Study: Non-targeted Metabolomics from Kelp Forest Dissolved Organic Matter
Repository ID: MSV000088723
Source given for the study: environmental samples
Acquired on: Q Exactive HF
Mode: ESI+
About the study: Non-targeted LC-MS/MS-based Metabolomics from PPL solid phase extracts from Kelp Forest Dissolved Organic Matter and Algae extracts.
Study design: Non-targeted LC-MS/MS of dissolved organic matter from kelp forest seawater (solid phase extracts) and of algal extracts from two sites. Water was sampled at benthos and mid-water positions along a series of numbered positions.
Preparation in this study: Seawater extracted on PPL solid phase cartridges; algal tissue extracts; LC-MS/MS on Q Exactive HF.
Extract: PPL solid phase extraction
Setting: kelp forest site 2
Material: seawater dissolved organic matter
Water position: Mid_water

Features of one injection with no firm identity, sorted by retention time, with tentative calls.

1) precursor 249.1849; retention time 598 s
57.071 0.344 <C4H9+ from *C(C)(C)C>; 137.060 0.165 <C8H9O2+>; 175.112 0.022; 193.122 1.000 <C12H17O2+ from *c1cc(C(C)=O)cc(C(C)(C)C)c1O>; 249.185 0.953 <C16H25O2+ precursor>
ID: [M+H]+ of C16H24O2, probably 3',5'-Bis(tert-butyl)-4'-hydroxyacetophenone, CC(=O)c1cc(C(C)(C)C)c(O)c(C(C)(C)C)c1. (p = 0.76).
Chance of each structure for C16H24O2 [M+H]+: 3',5'-Bis(tert-butyl)-4'-hydroxyacetophenone, CC(=O)c1cc(C(C)(C)C)c(O)c(C(C)(C)C)c1: 0.76; 1-(3,5-ditert-butyl-2-hydroxyphenyl)ethanone, CC(=O)c1cc(C(C)(C)C)cc(C(C)(C)C)c1O: 0.03; 7-tert-butyl-2,2,8-trimethyl-3,4-dihydrochromen-6-ol, Cc1c2c(cc(O)c1C(C)(C)C)CCC(C)(C)O2: 0.03; not listed: 0.18

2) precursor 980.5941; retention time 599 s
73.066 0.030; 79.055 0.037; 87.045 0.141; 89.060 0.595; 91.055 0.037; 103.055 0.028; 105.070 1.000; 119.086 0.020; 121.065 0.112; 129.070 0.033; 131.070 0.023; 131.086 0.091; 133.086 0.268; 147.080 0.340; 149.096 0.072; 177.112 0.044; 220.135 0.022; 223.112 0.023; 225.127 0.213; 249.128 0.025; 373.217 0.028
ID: Low-mass fragments fit 147.080 C10H11O+, 133.086 C6H13O3+, 131.086 C10H11+, 121.065 C8H9O+, 105.070 C8H9+, 89.060 C4H9O2+, 87.045 C4H7O2+. Commonly read as 133.086 (polyethylene glycol unit), 89.060 (polyethylene glycol unit), though other structures fit.

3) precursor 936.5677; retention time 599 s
73.029 0.021; 73.065 0.036; 79.055 0.028; 87.045 0.146 <C4H7O2+>; 89.060 0.714 <C4H9O2+>; 91.055 0.059 <C7H7+>; 103.054 0.041 <C8H7+>; 105.070 1.000 <C8H9+>; 117.070 0.021; 117.091 0.029; 119.086 0.028; 121.065 0.135 <C8H9O+>; 129.070 0.025; 131.085 0.112 <C10H11+>; 133.086 0.271 <C6H13O3+>; 147.080 0.544 <C10H11O+>; 149.096 0.104 <C10H13O+>; 177.112 0.060 <C8H17O4+>; 181.100 0.022; 223.111 0.023; 225.127 0.230 <C16H17O+>; 249.128 0.030; 251.142 0.021; 303.320 0.021; 373.217 0.023
ID: Best ion formula, uncertain: C50H82NO15+. (p = 0.53)

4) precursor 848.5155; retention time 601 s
73.065 0.027; 87.045 0.107 <C4H7O2+>; 89.060 0.694; 91.055 0.032; 103.055 0.031; 105.070 1.000 <C8H9+>; 119.086 0.023; 121.065 0.144 <C8H9O+>; 129.070 0.025; 131.086 0.098 <C10H11+>; 133.086 0.294; 147.080 0.380 <C10H11O+>; 149.096 0.086 <C10H13O+>; 177.112 0.052; 223.112 0.021; 225.127 0.200 <C16H17O+>; 249.128 0.025; 251.143 0.028; 373.216 0.036
ID: Ion C46H74NO13+, likely [M+NH4]+ of C46H70O13; structure open. (p = 0.71).
Chance of each structure for C46H70O13 [M+NH4]+: CC(OCCOCCOCCOCCOCCOCCOCCOCCOCCOCCOCCOCCOc1ccc(C(C)c2ccccc2)cc1)c1ccccc1 (in silico): 0.11; not listed: 0.89

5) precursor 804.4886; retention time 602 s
73.065 0.026; 79.055 0.025; 87.045 0.130 <C4H7O2+>; 89.060 0.734; 91.055 0.028; 103.054 0.026; 105.070 1.000 <C8H9+>; 119.085 0.022; 121.065 0.167 <C8H9O+>; 129.070 0.023; 131.085 0.094 <C10H11+>; 133.086 0.294; 147.080 0.471 <C10H11O+>; 149.096 0.085 <C10H13O+>; 177.112 0.056; 181.101 0.020; 223.111 0.029; 225.127 0.224 <C16H17O+>; 249.127 0.031; 251.142 0.028; 269.153 0.027; 373.215 0.022
ID: Ion C44H70NO12+, likely [M+NH4]+ of C44H66O12; structure open. (p = 0.71)

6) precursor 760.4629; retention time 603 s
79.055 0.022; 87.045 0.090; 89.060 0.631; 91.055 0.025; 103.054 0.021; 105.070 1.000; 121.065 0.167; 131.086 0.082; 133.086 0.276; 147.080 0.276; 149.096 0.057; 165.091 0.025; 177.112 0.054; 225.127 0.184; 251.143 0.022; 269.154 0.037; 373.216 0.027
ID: Low-mass fragments fit 147.080 C10H11O+, 133.086 C6H13O3+, 131.086 C10H11+, 121.065 C8H9O+, 105.070 C8H9+, 89.060 C4H9O2+, 87.045 C4H7O2+. Commonly read as 133.086 (polyethylene glycol unit), 89.060 (polyethylene glycol unit), though other structures fit.

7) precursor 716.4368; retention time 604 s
74.097 0.034; 79.055 0.027; 87.045 0.065 <C4H7O2+>; 89.060 0.619; 91.055 0.022; 105.070 1.000 <C8H9+>; 121.065 0.204 <C8H9O+>; 131.085 0.073 <C10H11+>; 133.086 0.308; 147.080 0.291 <C10H11O+>; 149.096 0.077 <C10H13O+>; 165.091 0.030; 177.113 0.056; 223.113 0.020; 225.127 0.172 <C16H17O+>; 249.128 0.021; 251.143 0.026; 269.152 0.032; 373.215 0.020; 575.505 0.028
ID: Best ion formula, uncertain: C40H62NO10+. (p = 0.57)

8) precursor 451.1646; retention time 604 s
55.055 0.045 <C4H7+>; 57.071 0.179 <C4H9+>; 71.050 0.068 <C4H7O+>; 74.097 0.055; 75.000 0.021; 81.070 0.022; 82.990 0.031; 83.050 0.425 <C5H7O+>; 101.060 0.048 <C5H9O2+>; 117.010 0.310; 119.085 0.021; 135.020 0.097 <C4H8O3P+>; 147.021 0.112 <C5H8O3P+>; 147.117 0.050 <C11H15+>; 165.031 0.346 <C5H10O4P+>; 175.015 0.574 <C6H8O4P+>; 181.026 0.115 <C5H10O5P+>; 220.113 0.037; 227.047 0.057 <C10H12O4P+>; 231.078 0.119 <C10H16O4P+>; 275.068 0.189; 313.121 0.066 <C15H22O5P+>; 321.028 0.102; 331.130 1.000; 331.167 0.022; 339.039 0.069; 369.186 0.031; 377.091 0.327; 387.192 0.209; 395.102 0.330 <C15H25O8P2+ (loss of C4H8)>; 433.152 0.213; 451.164 0.093 <C19H33O8P2+ precursor>
ID: Best ion formula, uncertain: C19H33O8P2+. (p = 0.61)

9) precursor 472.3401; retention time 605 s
57.071 0.174 <C4H9+>; 74.097 1.000 <C4H12N+>; 79.087 0.051; 100.867 0.046; 105.912 0.045; 303.330 0.106; 315.948 0.046; 405.063 0.107; 449.054 0.137
ID: Best ion formula, uncertain: C27H47NNaO4+. Another ion of the same compound would help confirm this. (p = 0.83)

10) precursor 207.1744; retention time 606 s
55.055 0.014 <C4H7+>; 57.071 0.068 <C4H9+>; 67.055 0.015 <C5H7+>; 69.070 0.018 <C5H9+>; 79.055 0.015 <C6H7+>; 81.070 0.034 <C6H9+>; 83.050 0.012; 83.086 0.014 <C6H11+>; 85.065 0.055 <C5H9O+>; 91.055 0.016 <C7H7+>; 93.070 0.020 <C7H9+>; 95.086 0.049 <C7H11+>; 97.101 0.011; 105.070 0.028 <C8H9+>; 107.086 0.133 <C8H11+>; 109.065 0.014 <C7H9O+ (loss of C7H14)>; 109.101 0.049 <C8H13+ (loss of C6H10O)>; 111.080 0.011; 115.964 0.123; 116.972 0.011; 119.086 0.060 <C9H11+ (loss of C5H12O)>; 121.101 0.024 <C9H13+ (loss of C5H10O)>; 123.081 0.033 <C8H11O+ (loss of C6H12)>; 123.117 0.015 <C9H15+ (loss of C5H8O)>; 133.101 0.073 <C10H13+ (loss of C4H10O)>; 133.975 0.029; 135.117 0.014 <C10H15+ (loss of C4H8O)>; 137.096 0.307 <C9H13O+ (loss of C5H10)>; 147.116 0.051 <C11H15+ (loss of C3H8O)>; 149.132 0.015 <C11H17+ (loss of C3H6O)>; 151.112 0.062 <C10H15O+ (loss of C4H8)>; 156.991 0.011; 161.133 0.017 <C12H17+ (loss of C2H6O)>; 165.128 0.016 <C11H17O+ (loss of C3H6)>; 189.164 0.129 <C14H21+ (loss of H2O)>; 207.174 1.000 <C14H23O+ precursor>
ID: Ion C14H23O+, likely [M+H]+ of C14H22O; structure open. (p = 0.73)

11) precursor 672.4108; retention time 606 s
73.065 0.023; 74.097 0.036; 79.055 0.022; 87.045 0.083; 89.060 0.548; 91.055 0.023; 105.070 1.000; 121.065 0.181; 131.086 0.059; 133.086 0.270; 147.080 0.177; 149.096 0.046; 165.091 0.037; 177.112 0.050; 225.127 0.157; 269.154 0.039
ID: Low-mass fragments fit 133.086 C6H13O3+, 131.086 C10H11+, 121.065 C8H9O+, 105.070 C8H9+, 89.060 C4H9O2+, 87.045 C4H7O2+. Commonly read as 133.086 (polyethylene glycol unit), 89.060 (polyethylene glycol unit), though other structures fit.

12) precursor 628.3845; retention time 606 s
74.097 0.147; 87.045 0.049 <C4H7O2+>; 89.060 0.553; 103.055 0.023; 105.070 1.000 <C8H9+>; 121.065 0.235 <C8H9O+>; 131.086 0.049 <C10H11+>; 133.086 0.246; 147.080 0.231 <C10H11O+>; 149.096 0.057 <C10H13O+>; 165.091 0.054 <C10H13O2+>; 177.111 0.067; 216.787 0.114; 223.111 0.021; 225.127 0.099 <C16H17O+>; 251.143 0.021; 269.153 0.039; 303.313 0.031
ID: Best ion formula, uncertain: C36H54NO8+. This scan alone may not settle the call. (p = 0.76)

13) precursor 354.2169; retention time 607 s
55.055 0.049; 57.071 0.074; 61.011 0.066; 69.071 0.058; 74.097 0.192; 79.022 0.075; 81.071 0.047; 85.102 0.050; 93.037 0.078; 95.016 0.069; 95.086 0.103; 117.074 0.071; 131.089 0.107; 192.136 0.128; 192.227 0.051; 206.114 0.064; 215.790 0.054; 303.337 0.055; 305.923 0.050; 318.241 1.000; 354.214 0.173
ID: Losses from the precursor: HCl to 318.241. Low-mass fragments fit 95.086 C7H11+, 74.097 C4H12N+.

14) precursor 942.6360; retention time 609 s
71.086 0.345 <C5H11+>; 73.066 0.087 <C4H9O+>; 85.102 0.225 <C6H13+>; 87.045 0.355 <C4H7O2+>; 89.060 1.000 <C4H9O2+>; 91.950 0.029; 102.037 0.026; 106.060 0.034; 117.092 0.035; 121.065 0.104 <C8H9O+>; 131.070 0.065 <C6H11O3+>; 133.086 0.445 <C6H13O3+>; 135.081 0.045 <C9H11O+>; 147.080 0.090 <C10H11O+>; 149.096 0.073 <C10H13O+>; 163.112 0.042 <C11H15O+>; 165.091 0.041 <C10H13O2+>; 175.096 0.041 <C8H15O4+>; 177.112 0.085 <C8H17O4+>; 247.205 0.186 <C17H27O+>; 291.231 0.193; 315.797 0.032; 316.153 0.030; 331.033 0.031; 447.336 0.036; 451.323 0.032
ID: [M+NH4]+ of C47H88O17; a weak lead is CCCCCCCCCc1ccc(OCCOCCOCCOCCOCCOCCOCCOCCOCCOCCOCCOCCOCCOCCOCCOCCO)cc1 or something close to it. (p = 0.52).
Chance of each structure for C47H88O17 [M+NH4]+: CCCCCCCCCc1ccc(OCCOCCOCCOCCOCCOCCOCCOCCOCCOCCOCCOCCOCCOCCOCCOCCO)cc1: 0.37; CCCCCCC(C)(C)c1ccc(OCCOCCOCCOCCOCCOCCOCCOCCOCCOCCOCCOCCOCCOCCOCCOCCO)cc1: 0.07; CCCCCC(C)(CC)c1ccc(OCCOCCOCCOCCOCCOCCOCCOCCOCCOCCOCCOCCOCCOCCOCCOCCO)cc1: 0.06; CCCC(C)(CC(C)C)c1ccc(OCCOCCOCCOCCOCCOCCOCCOCCOCCOCCOCCOCCOCCOCCOCCOCCO)cc1: 0.06; not listed: 0.44

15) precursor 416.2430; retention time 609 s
55.055 0.046 <C4H7+>; 57.071 0.118 <C4H9+>; 74.097 1.000 <C4H12N+>; 94.997 0.042 <CH3O5+>; 164.905 0.046; 198.157 0.041; 219.795 0.159; 396.749 0.048
ID: Best ion formula, uncertain: C24H34NO5+. (p = 0.52)

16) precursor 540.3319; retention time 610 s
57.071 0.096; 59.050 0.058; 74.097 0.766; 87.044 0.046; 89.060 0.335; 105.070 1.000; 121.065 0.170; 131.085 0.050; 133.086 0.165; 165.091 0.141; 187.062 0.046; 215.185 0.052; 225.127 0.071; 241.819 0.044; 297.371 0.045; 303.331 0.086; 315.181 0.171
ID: Low-mass fragments fit 133.086 C6H13O3+, 121.065 C8H9O+, 105.070 C8H9+, 89.060 C4H9O2+, 74.097 C4H12N+, 57.071 C4H9+. Commonly read as 133.086 (polyethylene glycol unit), 89.060 (polyethylene glycol unit), though other structures fit.
